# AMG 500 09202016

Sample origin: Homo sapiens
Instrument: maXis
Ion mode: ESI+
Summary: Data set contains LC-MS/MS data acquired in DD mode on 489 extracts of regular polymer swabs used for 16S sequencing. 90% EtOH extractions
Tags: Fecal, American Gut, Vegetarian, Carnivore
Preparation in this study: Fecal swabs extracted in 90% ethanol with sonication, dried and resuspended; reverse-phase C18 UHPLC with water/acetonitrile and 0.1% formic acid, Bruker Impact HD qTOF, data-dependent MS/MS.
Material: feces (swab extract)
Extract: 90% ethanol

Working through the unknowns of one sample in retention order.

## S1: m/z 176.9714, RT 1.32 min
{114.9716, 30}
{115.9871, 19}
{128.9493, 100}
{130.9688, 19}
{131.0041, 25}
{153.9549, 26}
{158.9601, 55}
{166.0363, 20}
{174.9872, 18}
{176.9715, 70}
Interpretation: CH7O6P2+; most likely CH6O6P2 as [M+H]+. No structure assigned.

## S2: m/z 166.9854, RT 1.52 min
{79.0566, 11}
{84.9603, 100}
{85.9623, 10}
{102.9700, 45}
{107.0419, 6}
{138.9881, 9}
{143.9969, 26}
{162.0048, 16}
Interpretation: Reads as inorganic or metal-containing ion.

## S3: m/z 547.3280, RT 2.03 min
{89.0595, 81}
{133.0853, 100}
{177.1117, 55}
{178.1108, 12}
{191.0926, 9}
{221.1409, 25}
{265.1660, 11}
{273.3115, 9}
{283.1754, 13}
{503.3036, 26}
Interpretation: Low-mass fragments fit 89.0595 C4H9O2+. Possible markers: 89.0595 (polyethylene glycol unit).

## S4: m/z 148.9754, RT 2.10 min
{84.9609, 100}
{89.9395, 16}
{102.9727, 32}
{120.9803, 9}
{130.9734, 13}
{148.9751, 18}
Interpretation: Reads as inorganic or metal-containing ion.

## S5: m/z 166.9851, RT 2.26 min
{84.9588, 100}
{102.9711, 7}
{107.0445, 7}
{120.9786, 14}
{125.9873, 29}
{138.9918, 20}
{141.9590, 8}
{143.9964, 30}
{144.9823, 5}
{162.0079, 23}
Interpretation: Reads as inorganic or metal-containing ion.

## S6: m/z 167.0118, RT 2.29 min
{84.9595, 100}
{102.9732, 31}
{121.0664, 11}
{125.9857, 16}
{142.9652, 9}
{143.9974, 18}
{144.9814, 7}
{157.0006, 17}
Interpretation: Reads as inorganic or metal-containing ion.

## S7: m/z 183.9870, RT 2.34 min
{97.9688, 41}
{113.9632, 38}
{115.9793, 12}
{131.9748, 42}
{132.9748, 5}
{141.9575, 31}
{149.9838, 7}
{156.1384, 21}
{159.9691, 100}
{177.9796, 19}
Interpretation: Reads as inorganic or metal-containing ion.

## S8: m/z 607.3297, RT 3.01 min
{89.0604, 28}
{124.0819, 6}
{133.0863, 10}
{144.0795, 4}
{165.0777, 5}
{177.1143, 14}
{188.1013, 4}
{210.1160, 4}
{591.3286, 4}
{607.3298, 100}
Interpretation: The ion is C27H52NaO13+. This ion alone may not settle the call.

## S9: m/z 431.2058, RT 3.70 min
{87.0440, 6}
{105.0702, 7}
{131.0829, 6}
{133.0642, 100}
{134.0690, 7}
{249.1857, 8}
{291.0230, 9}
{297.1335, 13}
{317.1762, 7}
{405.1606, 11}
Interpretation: Ion formula probably C24H31O7+.

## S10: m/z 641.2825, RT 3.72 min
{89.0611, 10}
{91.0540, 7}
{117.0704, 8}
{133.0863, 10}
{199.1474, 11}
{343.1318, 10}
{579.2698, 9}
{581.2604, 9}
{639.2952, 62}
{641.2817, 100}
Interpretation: Neutral losses: C2H4O2 to 581.2604. Low-mass fragments fit 133.0863 C6H13O3+, 117.0704 C9H9+, 91.0540 C7H7+. Possible markers: 133.0863 (polyethylene glycol unit).

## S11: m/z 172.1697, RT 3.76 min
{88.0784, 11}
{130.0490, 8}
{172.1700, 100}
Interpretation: Ion formula probably C10H22NO+. This scan alone may not settle the call.

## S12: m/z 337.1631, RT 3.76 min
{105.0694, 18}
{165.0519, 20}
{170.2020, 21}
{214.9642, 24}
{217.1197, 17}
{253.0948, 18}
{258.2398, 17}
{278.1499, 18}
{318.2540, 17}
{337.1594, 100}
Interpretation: Low-mass fragments fit 105.0694 C8H9+.

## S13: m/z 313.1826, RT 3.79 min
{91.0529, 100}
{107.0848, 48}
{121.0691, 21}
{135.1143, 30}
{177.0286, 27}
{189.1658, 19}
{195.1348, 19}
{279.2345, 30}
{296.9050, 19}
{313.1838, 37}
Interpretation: Low-mass fragments fit 107.0848 C8H11+.

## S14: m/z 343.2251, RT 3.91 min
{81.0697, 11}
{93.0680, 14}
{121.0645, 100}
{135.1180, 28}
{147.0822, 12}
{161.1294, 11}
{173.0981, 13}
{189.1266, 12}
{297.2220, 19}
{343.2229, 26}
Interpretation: C22H31O3+; most likely C22H30O3 as [M+H]+. No structure assigned.
Ranked candidates for C22H30O3 [M+H]+: CCC(=O)OC1CC2C3CCC4=CC(=O)C=CC4(C)C3CCC2(C)C1 (0.14); CC(C=O)C1CCC2C3CCC4=CC(=O)C=CC4(C)C3CC(O)C12C (0.08); 3-oxo-23,24-bisnorchola-1,4-dien-22-oate, CC(C(=O)O)C1CCC2C3CCC4=CC(=O)C=CC4(C)C3CCC12C (0.08); boldenone propionate, CCC(=O)OC1CCC2C3CCC4=CC(=O)C=CC4(C)C3CCC12C (0.06); CC(=O)COC1CCC2C3CCC4=CC(=O)C=CC4(C)C3CCC12C (0.05); other (0.59)

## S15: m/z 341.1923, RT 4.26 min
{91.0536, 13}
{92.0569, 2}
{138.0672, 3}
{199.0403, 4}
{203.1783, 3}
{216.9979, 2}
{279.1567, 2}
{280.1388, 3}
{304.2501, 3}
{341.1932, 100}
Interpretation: Low-mass fragments fit 91.0536 C7H7+. Possible markers: 91.0536 (benzyl or tropylium).

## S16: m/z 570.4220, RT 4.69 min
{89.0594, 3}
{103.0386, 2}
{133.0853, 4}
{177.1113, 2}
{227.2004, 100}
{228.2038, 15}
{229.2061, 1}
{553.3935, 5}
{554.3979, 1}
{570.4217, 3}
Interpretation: Likely CCCCCCCCCCCC(=O)OCCOCCOCCOCCOCCOCCOCCOCCO or a close isomer (C28H56O10, [M+NH4]+). Likely class: Fatty Acyls.
Ranked candidates for C28H56O10 [M+NH4]+: CCCCCCCCCCCC(=O)OCCOCCOCCOCCOCCOCCOCCOCCO (0.76); other (0.24)

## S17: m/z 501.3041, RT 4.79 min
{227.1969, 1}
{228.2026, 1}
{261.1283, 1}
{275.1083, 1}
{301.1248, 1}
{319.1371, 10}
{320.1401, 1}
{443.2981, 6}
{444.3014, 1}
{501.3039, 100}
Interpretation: Likely CCCCCCCCCCCC(=O)OCCOCCOCCOCCOCCOCC(=O)O or a close isomer (C24H46O9, [M+Na]+). Likely class: Carboxylic acids and derivatives.
Ranked candidates for C24H46O9 [M+Na]+: CCCCCCCCCCCC(=O)OCCOCCOCCOCCOCCOCC(=O)O (0.74); other (0.26)

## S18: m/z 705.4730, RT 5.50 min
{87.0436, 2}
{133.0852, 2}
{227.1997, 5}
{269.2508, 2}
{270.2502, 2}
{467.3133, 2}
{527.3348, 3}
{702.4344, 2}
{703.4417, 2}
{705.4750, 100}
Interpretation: Low-mass fragments fit 87.0436 C4H7O2+.

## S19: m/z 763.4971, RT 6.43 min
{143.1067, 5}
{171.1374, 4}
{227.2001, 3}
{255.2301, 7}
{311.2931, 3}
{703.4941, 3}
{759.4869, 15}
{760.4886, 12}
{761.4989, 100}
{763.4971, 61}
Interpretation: Ion formula probably C38H76KO12+. This ion alone may not settle the call. Much of the strong signal is not assigned to this ion.

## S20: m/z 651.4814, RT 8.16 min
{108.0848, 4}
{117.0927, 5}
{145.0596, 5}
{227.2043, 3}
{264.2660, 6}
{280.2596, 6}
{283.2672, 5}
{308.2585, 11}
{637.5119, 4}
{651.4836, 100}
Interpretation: Low-mass fragments fit 145.0596 C5H9N2O3+.
